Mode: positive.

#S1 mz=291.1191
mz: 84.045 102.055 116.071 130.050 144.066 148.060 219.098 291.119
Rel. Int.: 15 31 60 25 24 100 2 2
annotation: [C4H6NO+] [C4H8NO2+ (loss of C7H11NO5)] [C5H10NO2+ (loss of C6H9NO5)] [C5H8NO3+ (loss of C6H11NO4)] [C6H10NO3+ (loss of C5H9NO4)] [C5H10NO4+ (loss of C6H9NO3)] - [C11H19N2O7+ (precursor)]
Call: [M+H]+ of C11H18N2O7; a weak lead is CC(O)C(=O)NC(C)C(=O)NC(CCC(=O)O)C(=O)O or something close to it. Class: Carboxylic acids and derivatives. Retention time: 2.0 min.
Chance of each structure for C11H18N2O7 [M+H]+: 69% CC(O)C(=O)NC(C)C(=O)NC(CCC(=O)O)C(=O)O; 31% something else

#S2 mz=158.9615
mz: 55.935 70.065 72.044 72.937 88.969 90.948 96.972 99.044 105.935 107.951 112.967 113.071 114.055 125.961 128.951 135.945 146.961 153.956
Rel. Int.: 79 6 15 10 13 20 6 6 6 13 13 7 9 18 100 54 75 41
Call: Likely inorganic or metal-containing ion. Retention time: 2.0 min.

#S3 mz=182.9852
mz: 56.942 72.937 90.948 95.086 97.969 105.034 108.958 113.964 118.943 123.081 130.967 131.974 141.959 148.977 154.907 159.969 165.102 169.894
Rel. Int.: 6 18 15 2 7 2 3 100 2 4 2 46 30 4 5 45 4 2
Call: Likely inorganic or metal-containing ion. Retention time: 2.0 min.

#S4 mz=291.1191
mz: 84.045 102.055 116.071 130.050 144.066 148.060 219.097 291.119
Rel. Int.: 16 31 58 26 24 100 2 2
annotation: [C4H6NO+] [C4H8NO2+ (loss of C7H11NO5)] [C5H10NO2+ (loss of C6H9NO5)] [C5H8NO3+ (loss of C6H11NO4)] [C6H10NO3+ (loss of C5H9NO4)] [C5H10NO4+ (loss of C6H9NO3)] - [C11H19N2O7+ (precursor)]
Call: [M+H]+ of C11H18N2O7; a weak lead is CC(O)C(=O)NC(C)C(=O)NC(CCC(=O)O)C(=O)O or something close to it. Class: Carboxylic acids and derivatives. Retention time: 2.1 min.
Chance of each structure for C11H18N2O7 [M+H]+: 69% CC(O)C(=O)NC(C)C(=O)NC(CCC(=O)O)C(=O)O; 31% something else

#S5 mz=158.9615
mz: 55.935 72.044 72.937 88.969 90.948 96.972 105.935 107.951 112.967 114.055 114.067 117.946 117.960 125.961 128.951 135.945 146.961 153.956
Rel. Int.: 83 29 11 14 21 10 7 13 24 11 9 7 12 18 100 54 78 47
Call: Likely inorganic or metal-containing ion. Retention time: 2.1 min.

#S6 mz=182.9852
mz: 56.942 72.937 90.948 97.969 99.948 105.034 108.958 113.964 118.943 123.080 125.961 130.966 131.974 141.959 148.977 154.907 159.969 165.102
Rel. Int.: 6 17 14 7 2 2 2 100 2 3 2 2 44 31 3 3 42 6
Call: Likely inorganic or metal-containing ion. Retention time: 2.1 min.

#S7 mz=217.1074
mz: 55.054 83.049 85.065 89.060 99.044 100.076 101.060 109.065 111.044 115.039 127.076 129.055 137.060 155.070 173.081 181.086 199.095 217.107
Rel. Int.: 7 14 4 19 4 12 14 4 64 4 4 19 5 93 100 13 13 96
annotation: [C4H7+ (loss of C6H10O5)] [C5H7O+ (loss of C5H10O4)] [C5H9O+ (loss of C5H8O4)] [C4H9O2+ (loss of C6H8O3)] [C5H7O2+ (loss of C5H10O3)] - [C5H9O2+ (loss of C5H8O3)] - [C6H7O2+ (loss of C4H10O3)] - - [C6H9O3+ (loss of C4H8O2)] [C8H9O2+ (loss of C2H8O3)] [C8H11O3+ (loss of C2H6O2)] [C8H13O4+ (loss of C2H4O)] [C10H13O3+ (loss of 2 H2O)] - [C10H17O5+ (precursor)]
Call: [M+H]+ of C10H16O5; a weak lead is Lactone G (AA-DEG), O=C1CCCCC(=O)OCCOCCO1 or something close to it. Retention time: 2.2 min.
Chance of each structure for C10H16O5 [M+H]+: 31% Lactone G (AA-DEG), O=C1CCCCC(=O)OCCOCCO1; 69% something else

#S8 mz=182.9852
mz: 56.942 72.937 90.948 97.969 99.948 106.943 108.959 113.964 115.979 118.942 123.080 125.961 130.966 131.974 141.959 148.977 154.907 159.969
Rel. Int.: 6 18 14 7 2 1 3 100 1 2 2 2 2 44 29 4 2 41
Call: Likely inorganic or metal-containing ion. Retention time: 2.2 min.

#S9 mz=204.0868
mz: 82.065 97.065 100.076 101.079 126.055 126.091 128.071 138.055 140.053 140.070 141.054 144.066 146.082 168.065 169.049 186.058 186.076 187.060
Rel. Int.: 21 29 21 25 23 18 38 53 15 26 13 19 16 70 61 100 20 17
annotation: [C5H8N+ (loss of C3H6O5)] [C6H9O+ (loss of C2H5NO4)] [C5H10NO+ (loss of C3H4O4)] - [C6H8NO2+ (loss of C2H6O3)] [C7H12NO+ (loss of CH2O4)] [C6H10NO2+ (loss of C2H4O3)] [C7H8NO2+ (loss of CH6O3)] - [C7H10NO2+ (loss of CH2O2 + H2O)] [C7H9O3+ (loss of CH5NO2)] [C6H10NO3+ (loss of C2H4O2)] [C6H12NO3+ (loss of C2H2O2)] [C8H10NO3+ (loss of 2 H2O)] [C8H9O4+ (loss of H2O + NH3)] - [C8H12NO4+ (loss of H2O)] -
Call: Ion formula C8H14NO5+; adduct and structure open. Retention time: 2.3 min.

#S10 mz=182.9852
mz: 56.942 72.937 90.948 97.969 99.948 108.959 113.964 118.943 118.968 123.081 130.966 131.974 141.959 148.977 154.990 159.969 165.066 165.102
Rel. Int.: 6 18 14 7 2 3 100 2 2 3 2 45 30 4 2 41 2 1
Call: Likely inorganic or metal-containing ion. Retention time: 2.3 min.

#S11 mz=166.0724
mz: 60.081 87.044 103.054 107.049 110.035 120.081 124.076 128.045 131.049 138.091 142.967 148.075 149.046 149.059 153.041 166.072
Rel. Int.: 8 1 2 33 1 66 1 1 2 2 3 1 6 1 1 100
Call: Tentative composition C6H8N5O+. Retention time: 2.3 min.

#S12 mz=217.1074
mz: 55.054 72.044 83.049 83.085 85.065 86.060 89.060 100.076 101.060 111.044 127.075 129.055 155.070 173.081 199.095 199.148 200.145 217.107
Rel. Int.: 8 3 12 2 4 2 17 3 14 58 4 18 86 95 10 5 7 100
annotation: [C4H7+ (loss of C6H10O5)] - [C5H7O+ (loss of C5H10O4)] - [C5H9O+ (loss of C5H8O4)] - [C4H9O2+ (loss of C6H8O3)] - [C5H9O2+ (loss of C5H8O3)] [C6H7O2+ (loss of C4H10O3)] - [C6H9O3+ (loss of C4H8O2)] [C8H11O3+ (loss of C2H6O2)] [C8H13O4+ (loss of C2H4O)] - - - [C10H17O5+ (precursor)]
Call: [M+H]+ of C10H16O5; a weak lead is Lactone G (AA-DEG), O=C1CCCCC(=O)OCCOCCO1 or something close to it. Retention time: 2.4 min.
Chance of each structure for C10H16O5 [M+H]+: 31% Lactone G (AA-DEG), O=C1CCCCC(=O)OCCOCCO1; 69% something else

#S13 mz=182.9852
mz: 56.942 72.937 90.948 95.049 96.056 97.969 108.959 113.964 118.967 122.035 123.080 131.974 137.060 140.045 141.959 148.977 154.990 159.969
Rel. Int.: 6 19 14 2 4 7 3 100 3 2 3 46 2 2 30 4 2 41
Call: Likely inorganic or metal-containing ion. Retention time: 2.4 min.

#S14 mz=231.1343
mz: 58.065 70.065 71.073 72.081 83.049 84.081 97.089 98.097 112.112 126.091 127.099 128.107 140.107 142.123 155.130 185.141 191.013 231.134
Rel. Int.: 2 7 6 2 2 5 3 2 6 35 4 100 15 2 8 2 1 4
annotation: - [C4H8N+ (loss of C6H11NO4)] - - - [C5H10N+ (loss of C5H9NO4)] - - [C7H14N+ (loss of C3H5NO4)] [C7H12NO+ (loss of C3H7NO3)] - [C7H14NO+ (loss of C3H5NO3)] [C8H14NO+ (loss of C2H5NO3)] - - - - [C10H19N2O4+ (precursor)]
Call: C10H19N2O4+; most likely C10H18N2O4 as [M+H]+. No structure assigned. Retention time: 2.5 min.

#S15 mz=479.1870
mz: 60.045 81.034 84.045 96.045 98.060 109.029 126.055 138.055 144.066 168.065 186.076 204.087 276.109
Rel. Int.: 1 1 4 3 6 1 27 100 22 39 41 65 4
annotation: - - [C4H6NO+] - [C5H8NO+] - [C6H8NO2+] [C7H8NO2+] [C6H10NO3+] [C8H10NO3+] [C8H12NO4+] [C8H14NO5+] -
Call: Likely (NAG)(NAM)-None, CC(=O)NC1C(OC2C(CO)OC(O)C(NC(C)=O)C2OC(C)C(=O)O)OC(CO)C(O)C1O or a close isomer (C19H32N2O13, [M+H-H2O]+). Class: Organooxygen compounds. Retention time: 2.5 min.
Chance of each structure: 48% (NAG)(NAM)-None, CC(=O)NC1C(OC2C(CO)OC(O)C(NC(C)=O)C2OC(C)C(=O)O)OC(CO)C(O)C1O as [M+H-H2O]+; 7% (NAG)(anNAM)-None, CC(=O)NC1C(OC2C3COC(O3)C(NC(C)=O)C2OC(C)C(=O)O)OC(CO)C(O)C1O as [M+H]+; 7% beta-MurNAc-(1->4)-GlcpNAc, CC(=O)NC1C(O)OC(CO)C(OC2OC(CO)C(O)C(OC(C)C(=O)O)C2NC(C)=O)C1O as [M+H-H2O]+; 3% CC(=O)NC1C(OC(=O)C(C)OC2C(O)C(CO)OC(O)C2NC(C)=O)OC(CO)C(O)C1O as [M+H-H2O]+; 35% something else

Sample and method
Organism listed for the study: Cyanobacteria
Acquired on: Q Exactive
Preparation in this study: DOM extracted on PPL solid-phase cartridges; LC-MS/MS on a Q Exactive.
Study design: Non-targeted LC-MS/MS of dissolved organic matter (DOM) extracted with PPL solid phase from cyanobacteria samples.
Material: dissolved organic matter PPL extract
Extract: PPL solid phase extraction
Title: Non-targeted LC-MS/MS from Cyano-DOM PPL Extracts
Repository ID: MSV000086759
